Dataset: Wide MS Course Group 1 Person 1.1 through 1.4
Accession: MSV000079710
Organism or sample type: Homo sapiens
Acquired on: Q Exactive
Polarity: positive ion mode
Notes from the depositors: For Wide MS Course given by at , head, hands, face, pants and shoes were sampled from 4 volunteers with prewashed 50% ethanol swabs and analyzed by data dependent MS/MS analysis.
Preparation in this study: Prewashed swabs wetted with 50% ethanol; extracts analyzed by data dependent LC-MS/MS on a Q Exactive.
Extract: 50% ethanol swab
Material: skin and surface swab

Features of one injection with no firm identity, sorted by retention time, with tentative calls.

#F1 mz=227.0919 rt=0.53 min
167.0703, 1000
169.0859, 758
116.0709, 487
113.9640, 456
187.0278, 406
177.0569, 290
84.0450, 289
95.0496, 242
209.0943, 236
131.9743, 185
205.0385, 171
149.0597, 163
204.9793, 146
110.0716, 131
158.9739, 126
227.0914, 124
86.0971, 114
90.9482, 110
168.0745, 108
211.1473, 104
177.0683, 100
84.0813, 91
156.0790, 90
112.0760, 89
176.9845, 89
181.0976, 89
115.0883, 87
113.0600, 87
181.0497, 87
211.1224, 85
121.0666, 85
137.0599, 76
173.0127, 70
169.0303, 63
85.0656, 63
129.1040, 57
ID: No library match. Formula: undetermined. Mass differences fit C2H4O2 to 167.0703, C5H8O4 to 95.0496. Low-mass fragments fit 116.0709 C5H10NO2+, 113.0600 C6H9O2+, 95.0496 C6H7O+, 85.0656 C5H9O+, 84.0813 C5H10N+, 84.0450 C4H6NO+.

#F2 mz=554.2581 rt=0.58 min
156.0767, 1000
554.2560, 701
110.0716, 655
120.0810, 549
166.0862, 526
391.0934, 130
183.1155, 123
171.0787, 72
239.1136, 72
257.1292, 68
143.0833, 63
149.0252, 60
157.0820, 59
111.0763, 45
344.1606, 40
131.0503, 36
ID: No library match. Formula: undetermined. Low-mass fragments fit 156.0767 C6H10N3O2+, 120.0810 C8H10N+.

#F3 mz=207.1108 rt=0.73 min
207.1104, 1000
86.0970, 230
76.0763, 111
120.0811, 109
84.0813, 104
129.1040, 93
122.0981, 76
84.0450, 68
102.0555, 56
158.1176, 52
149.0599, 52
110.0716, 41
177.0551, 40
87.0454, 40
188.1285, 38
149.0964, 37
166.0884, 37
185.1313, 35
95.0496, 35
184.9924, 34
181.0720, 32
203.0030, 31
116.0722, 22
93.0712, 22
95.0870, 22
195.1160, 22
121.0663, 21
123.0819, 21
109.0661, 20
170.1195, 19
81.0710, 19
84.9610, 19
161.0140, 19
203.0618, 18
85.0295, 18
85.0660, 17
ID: C9H16N2NaO2+; most likely C9H16N2O2 as [M+Na]+. No structure assigned. This ion alone may not settle the call. (p = 0.76).
Annotated peaks: m/z 76.0763 C3H10NO+ | m/z 84.0450 C4H6NO+ | m/z 84.0813 C5H10N+ | m/z 86.0970 C5H12N+ | m/z 95.0496 C6H7O+ | m/z 102.0555 C4H8NO2+ | m/z 120.0811 C8H10N+ (loss of CH6NNaO2) | m/z 158.1176 C8H16NO2+ (loss of CNNa) | m/z 207.1104 C9H16N2NaO2+ (precursor)
